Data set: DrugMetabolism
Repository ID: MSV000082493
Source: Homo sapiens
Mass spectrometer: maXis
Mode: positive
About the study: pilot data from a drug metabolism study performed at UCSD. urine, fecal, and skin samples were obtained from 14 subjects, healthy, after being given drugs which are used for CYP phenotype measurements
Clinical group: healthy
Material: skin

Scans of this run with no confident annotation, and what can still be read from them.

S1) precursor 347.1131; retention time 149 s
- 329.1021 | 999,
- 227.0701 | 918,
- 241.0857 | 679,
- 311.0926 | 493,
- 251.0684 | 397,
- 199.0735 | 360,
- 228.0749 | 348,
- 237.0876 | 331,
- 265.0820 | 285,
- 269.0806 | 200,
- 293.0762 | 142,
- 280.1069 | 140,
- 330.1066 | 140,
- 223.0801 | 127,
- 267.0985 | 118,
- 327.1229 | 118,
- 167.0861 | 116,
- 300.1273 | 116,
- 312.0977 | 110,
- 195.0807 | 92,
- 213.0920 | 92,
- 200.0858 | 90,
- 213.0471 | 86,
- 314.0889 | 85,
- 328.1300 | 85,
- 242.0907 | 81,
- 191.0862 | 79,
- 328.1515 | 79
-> Ion C18H19O7+, likely [M+H]+ of C18H18O7; structure open. Confidence 0.85.
Fragment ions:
  329.1021 = C18H17O6+
  311.0926 = C18H15O5+
  269.0806 = C16H13O4+
  267.0985 = C17H15O3+
  265.0820 = C17H13O3+
  251.0684 = C16H11O3+
  241.0857 = C15H13O3+
  237.0876 = C16H13O2+
  227.0701 = C14H11O3+
  213.0920 = C14H13O2+
  199.0735 = C13H11O2+
  195.0807 = C14H11O+
  191.0862 = C15H11+
  167.0861 = C13H11+
Structure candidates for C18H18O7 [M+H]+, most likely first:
  0.16 CCCC1OC(CC(=O)O)CC23OC12C(=O)c1c(O)cccc1C3=O
  0.04 O=C(O)CCCC1=C(CCCC(=O)O)C(=O)c2c(O)cccc2C1=O
  0.03 CCCC1OC2CC(=O)OC2C2C(=O)c3cccc(O)c3C(=O)C12O (in silico)
  0.77 something else

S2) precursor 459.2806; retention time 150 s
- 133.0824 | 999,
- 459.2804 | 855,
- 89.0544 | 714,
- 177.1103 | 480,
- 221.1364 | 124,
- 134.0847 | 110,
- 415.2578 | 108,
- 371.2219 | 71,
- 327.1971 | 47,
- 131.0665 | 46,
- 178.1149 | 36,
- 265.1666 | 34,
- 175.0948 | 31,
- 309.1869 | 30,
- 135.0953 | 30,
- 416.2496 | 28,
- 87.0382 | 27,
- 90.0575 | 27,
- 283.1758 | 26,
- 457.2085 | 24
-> The ion is C20H43O11+. This scan alone may not settle the call. Much of the strong signal is not assigned to this ion.

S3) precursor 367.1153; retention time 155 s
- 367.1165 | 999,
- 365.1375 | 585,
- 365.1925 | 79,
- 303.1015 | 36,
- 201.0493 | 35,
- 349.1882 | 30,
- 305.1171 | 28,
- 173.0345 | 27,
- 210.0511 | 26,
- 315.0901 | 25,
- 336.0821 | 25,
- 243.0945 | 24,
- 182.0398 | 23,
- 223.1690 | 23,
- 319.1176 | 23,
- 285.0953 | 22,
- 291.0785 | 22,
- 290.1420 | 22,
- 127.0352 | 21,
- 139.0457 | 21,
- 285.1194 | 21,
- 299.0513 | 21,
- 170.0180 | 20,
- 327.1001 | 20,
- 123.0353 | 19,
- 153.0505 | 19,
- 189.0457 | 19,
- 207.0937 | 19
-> Best ion formula, uncertain: C19H20NaO6+. Another ion of the same compound would help confirm this.

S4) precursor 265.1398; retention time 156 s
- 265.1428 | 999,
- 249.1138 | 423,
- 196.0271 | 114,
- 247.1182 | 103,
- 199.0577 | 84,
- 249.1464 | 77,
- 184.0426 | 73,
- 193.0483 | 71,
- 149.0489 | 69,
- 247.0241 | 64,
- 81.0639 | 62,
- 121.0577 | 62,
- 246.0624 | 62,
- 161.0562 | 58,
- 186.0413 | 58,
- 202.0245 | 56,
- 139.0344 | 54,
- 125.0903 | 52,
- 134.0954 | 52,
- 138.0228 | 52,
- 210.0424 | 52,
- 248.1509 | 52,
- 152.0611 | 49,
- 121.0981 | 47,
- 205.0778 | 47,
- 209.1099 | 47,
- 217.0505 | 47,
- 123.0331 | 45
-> Best ion formula, uncertain: C13H22NaO4+. This scan alone may not settle the call.

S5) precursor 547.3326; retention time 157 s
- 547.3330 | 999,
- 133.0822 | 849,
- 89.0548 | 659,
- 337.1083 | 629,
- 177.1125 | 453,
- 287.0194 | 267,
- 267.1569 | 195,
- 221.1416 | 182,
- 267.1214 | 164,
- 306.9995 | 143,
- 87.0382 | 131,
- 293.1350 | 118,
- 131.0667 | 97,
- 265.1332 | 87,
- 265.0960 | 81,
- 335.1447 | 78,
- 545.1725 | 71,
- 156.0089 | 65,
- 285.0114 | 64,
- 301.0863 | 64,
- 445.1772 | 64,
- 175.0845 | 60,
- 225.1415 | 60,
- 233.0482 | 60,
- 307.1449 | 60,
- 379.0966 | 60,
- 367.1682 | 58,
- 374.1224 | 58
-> Best ion formula, uncertain: C24H51O13+. This scan alone may not settle the call. Much of the strong signal is not assigned to this ion.

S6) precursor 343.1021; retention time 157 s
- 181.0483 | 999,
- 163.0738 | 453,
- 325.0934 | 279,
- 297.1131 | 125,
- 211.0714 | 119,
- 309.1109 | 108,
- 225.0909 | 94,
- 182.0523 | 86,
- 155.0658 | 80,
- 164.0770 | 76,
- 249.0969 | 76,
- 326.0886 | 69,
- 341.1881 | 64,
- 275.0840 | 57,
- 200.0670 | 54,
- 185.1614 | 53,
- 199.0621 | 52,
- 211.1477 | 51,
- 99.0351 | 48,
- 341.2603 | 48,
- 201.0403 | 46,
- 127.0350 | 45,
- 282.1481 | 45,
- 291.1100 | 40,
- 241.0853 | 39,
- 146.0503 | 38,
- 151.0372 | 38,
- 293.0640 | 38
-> The ion is C15H19O9+. This scan alone may not settle the call. Confidence 0.95.
Fragment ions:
  325.0934 = C15H17O8+
  201.0403 = C8H9O6+
  181.0483 = C9H9O4+
  163.0738 = C10H11O2+
Structure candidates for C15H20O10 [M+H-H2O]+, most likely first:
  0.25 COc1cc(C(=O)OCC2OC(O)C(O)C(O)C2O)cc(OC)c1O
  0.05 Benzoic acid + 1O, 2MeO, O-Hex, COc1cc(C(=O)OC2OC(CO)C(O)C(O)C2O)cc(OC)c1O
  0.70 something else

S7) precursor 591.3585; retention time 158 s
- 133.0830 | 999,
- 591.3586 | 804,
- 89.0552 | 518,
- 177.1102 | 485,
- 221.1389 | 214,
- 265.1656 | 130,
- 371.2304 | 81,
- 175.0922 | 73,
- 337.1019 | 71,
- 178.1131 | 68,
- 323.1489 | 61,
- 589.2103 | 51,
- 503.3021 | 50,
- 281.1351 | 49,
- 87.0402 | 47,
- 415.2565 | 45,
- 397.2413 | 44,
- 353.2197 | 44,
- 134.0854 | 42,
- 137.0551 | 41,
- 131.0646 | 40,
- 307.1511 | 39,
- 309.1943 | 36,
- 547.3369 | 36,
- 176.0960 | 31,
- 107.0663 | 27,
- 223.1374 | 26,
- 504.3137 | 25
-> The ion is C26H55O14+. This scan alone may not settle the call.

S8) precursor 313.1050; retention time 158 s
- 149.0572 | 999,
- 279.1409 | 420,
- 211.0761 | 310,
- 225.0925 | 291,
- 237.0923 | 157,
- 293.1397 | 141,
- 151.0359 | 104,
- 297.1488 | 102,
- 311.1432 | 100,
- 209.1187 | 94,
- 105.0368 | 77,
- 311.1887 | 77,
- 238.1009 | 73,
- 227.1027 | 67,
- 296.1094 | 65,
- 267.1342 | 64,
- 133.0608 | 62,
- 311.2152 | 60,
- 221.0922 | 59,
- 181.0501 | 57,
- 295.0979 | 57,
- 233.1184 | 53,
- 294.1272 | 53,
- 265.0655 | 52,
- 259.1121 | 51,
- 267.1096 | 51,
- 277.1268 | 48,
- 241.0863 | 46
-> Best ion formula, uncertain: C18H17O5+. This scan alone may not settle the call. Much of the strong signal is not assigned to this ion.

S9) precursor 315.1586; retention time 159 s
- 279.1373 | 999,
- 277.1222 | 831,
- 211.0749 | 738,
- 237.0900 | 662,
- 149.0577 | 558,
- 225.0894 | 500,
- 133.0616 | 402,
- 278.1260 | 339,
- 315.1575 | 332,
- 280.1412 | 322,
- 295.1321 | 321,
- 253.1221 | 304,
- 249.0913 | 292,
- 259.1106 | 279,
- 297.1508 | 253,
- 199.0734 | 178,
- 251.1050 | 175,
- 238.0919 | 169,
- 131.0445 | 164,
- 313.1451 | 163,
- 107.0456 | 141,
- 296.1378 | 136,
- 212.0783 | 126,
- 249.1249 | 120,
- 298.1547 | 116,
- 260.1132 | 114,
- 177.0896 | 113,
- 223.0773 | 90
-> Ion C19H23O4+, likely [M+H]+ of C19H22O4; structure open. Confidence 0.84.
Fragment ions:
  315.1575 = precursor
  279.1373 = C19H19O2+
  253.1221 = C17H17O2+
  251.1050 = C17H15O2+
  249.1249 = C18H17O+
  249.0913 = C17H13O2+
  237.0900 = C16H13O2+
  225.0894 = C15H13O2+
  211.0749 = C14H11O2+
  199.0734 = C13H11O2+
  177.0896 = C11H13O2+
  149.0577 = C9H9O2+
Structure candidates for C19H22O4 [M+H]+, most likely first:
  0.28 Oc1ccc2cc1Oc1ccc(cc1)CCC(O)CC(O)CC2
  0.24 Oc1ccc2cc1-c1cc(ccc1O)CCC(O)CC(O)CC2
  0.48 something else

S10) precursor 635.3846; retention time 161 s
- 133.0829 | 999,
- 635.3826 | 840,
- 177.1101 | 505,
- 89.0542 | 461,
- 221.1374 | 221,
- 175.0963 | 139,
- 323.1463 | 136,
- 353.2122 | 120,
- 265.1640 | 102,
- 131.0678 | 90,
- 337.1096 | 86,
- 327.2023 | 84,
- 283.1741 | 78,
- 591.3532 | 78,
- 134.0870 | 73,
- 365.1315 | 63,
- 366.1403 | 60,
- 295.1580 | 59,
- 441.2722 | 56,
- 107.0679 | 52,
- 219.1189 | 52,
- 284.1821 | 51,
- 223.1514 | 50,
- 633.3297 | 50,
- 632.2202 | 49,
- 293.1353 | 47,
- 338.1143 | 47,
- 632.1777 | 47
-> Best ion formula, uncertain: C28H59O15+.

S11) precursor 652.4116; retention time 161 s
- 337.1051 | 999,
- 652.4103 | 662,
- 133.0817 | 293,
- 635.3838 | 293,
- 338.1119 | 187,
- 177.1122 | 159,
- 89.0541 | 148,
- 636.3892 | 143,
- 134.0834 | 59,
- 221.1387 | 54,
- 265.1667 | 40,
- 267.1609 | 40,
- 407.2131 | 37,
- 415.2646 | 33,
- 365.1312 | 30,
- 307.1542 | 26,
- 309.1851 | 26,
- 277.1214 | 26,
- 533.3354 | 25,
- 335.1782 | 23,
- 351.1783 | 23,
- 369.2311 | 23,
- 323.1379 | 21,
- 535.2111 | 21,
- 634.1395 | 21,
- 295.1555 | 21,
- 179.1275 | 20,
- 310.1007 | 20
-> The ion is C28H62NO15+.

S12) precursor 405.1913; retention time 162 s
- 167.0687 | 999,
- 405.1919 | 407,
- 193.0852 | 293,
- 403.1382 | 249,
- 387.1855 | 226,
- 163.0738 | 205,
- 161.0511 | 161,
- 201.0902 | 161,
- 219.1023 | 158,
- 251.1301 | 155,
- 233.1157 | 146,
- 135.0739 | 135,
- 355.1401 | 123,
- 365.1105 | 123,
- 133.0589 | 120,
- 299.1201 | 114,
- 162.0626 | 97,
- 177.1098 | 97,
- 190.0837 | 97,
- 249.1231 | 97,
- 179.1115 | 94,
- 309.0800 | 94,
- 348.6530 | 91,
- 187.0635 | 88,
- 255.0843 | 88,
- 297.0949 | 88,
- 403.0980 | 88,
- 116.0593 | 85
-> Best ion formula, uncertain: C22H29O7+. Confidence 0.84.
Fragment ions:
  405.1919 = precursor
  297.0949 = C14H17O7+
  255.0843 = C12H15O6+
  233.1157 = C14H17O3+
  219.1023 = C13H15O3+
  201.0902 = C13H13O2+
  193.0852 = C11H13O3+
  177.1098 = C8H17O4+
  167.0687 = C9H11O3+
  163.0738 = C10H11O2+

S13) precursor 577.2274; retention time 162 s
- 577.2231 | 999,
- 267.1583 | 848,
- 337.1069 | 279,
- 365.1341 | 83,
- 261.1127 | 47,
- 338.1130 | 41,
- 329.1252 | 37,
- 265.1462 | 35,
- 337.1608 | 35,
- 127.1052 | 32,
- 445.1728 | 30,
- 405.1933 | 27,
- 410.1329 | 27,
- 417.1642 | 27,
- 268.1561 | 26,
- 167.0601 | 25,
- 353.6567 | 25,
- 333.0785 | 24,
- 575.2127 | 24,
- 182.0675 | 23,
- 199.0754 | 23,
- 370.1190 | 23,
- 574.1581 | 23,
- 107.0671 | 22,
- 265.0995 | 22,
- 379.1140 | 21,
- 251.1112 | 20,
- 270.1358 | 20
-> Ion C27H38NaO12+, likely [M+Na]+ of C27H38O12; structure open. Another ion of the same compound would help confirm this. Confidence 0.80.
Fragment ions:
  577.2231 = precursor
  365.1341 = C20H22NaO5+
  337.1069 = C11H22NaO10+
  261.1127 = C15H17O4+

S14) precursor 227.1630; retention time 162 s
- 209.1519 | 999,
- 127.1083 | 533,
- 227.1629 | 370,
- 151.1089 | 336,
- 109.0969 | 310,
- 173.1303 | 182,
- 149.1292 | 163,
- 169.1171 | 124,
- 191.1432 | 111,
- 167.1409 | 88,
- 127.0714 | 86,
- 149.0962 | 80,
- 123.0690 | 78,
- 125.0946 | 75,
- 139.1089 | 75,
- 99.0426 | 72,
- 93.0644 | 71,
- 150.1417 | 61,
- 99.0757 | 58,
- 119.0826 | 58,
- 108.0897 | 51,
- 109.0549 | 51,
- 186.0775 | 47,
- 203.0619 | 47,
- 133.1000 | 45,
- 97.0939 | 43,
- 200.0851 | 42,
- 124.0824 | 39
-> Ion C13H23O3+, likely [M+H]+ of C13H22O3; structure open.

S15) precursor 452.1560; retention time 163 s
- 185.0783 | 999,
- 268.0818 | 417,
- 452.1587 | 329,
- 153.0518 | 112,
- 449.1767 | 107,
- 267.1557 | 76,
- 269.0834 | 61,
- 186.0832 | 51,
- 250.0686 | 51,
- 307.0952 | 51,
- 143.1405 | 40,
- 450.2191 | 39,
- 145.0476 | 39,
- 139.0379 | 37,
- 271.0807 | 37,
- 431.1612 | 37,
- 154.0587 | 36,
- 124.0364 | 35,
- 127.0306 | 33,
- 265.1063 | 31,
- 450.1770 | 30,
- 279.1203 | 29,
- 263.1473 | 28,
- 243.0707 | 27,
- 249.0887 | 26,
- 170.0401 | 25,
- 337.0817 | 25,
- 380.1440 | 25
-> Ion C21H26NO10+, likely [M+H]+ of C21H25NO10; structure open. This scan alone may not settle the call. Confidence 0.84.
Fragment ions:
  307.0952 = C19H15O4+
  268.0818 = C12H14NO6+
  267.1557 = C15H23O4+
  250.0686 = C12H12NO5+
  185.0783 = C9H13O4+
Structure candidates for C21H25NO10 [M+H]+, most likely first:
  0.18 COc1cc(OC2OC(COC(=O)c3cccnc3)C(O)C(O)C2O)cc(OC)c1OC (in silico)
  0.82 something else

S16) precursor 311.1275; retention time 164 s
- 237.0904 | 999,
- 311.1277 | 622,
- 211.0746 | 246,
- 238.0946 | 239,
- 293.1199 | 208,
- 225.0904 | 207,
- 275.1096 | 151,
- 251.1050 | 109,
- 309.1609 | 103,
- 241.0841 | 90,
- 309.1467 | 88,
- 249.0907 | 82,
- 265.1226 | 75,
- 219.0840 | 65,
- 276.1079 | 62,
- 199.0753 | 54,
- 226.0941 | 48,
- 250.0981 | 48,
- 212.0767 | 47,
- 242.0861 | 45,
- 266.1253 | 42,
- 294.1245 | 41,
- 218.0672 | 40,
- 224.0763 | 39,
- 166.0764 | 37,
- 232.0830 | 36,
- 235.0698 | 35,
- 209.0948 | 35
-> Ion C19H19O4+, likely [M+H]+ of C19H18O4; structure open. Confidence 0.82.
Fragment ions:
  311.1277 = precursor
  265.1226 = C18H17O2+
  251.1050 = C17H15O2+
  249.0907 = C17H13O2+
  241.0841 = C15H13O3+
  237.0904 = C16H13O2+
  225.0904 = C15H13O2+
  211.0746 = C14H11O2+
  199.0753 = C13H11O2+
Structure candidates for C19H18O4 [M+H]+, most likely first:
  0.17 O=C1CCc2ccc(O)c(c2)-c2cc(ccc2O)CCC2OC12
  0.07 O=C1C=CCCc2ccc(O)c(c2)-c2cc(ccc2O)CC1O
  0.05 O=C1Cc2ccc(O)c(c2)-c2cc(ccc2O)CCCC2OC12
  0.03 O=C1C=CC(O)Cc2ccc(O)c(c2)-c2cc(ccc2O)CC1
  0.68 something else

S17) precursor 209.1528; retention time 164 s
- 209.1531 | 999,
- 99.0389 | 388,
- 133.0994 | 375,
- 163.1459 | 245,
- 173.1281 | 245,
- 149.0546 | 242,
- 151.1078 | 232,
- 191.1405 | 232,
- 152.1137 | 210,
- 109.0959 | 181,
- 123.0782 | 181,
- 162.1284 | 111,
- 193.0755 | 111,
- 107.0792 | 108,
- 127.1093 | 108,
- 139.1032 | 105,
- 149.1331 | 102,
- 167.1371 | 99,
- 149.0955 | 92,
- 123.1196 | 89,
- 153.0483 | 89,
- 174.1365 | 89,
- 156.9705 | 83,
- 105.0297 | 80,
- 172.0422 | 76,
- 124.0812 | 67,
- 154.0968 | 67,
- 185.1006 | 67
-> Best ion formula, uncertain: C13H21O2+.

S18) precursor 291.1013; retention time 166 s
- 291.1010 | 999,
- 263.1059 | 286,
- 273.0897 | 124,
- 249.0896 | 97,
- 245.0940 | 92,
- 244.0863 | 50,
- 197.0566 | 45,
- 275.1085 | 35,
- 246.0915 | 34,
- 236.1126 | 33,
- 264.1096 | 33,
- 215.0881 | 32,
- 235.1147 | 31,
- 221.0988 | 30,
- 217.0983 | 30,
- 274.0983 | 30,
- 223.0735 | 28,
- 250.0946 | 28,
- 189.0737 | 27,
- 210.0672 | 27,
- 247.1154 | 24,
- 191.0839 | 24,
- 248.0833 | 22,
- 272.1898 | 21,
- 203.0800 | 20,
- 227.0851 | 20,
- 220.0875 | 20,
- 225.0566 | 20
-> Ion C19H15O3+, likely [M+H]+ of C19H14O3; structure open. Confidence 0.72.
Fragment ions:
  291.1010 = precursor
  273.0897 = C19H13O2+
  263.1059 = C18H15O2+
  249.0896 = C17H13O2+
  245.0940 = C18H13O+
  227.0851 = C18H11+
  223.0735 = C15H11O2+
  217.0983 = C17H13+
  191.0839 = C15H11+

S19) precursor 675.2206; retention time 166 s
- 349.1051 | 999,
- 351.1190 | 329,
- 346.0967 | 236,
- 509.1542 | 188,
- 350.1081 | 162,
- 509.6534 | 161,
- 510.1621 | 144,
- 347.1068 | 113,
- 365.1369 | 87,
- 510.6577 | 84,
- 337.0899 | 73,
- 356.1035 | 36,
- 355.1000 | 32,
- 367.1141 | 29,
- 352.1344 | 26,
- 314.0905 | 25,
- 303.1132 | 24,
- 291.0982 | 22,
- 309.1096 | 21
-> Best ion formula, uncertain: C38H36NaO10+. Confidence 0.83.
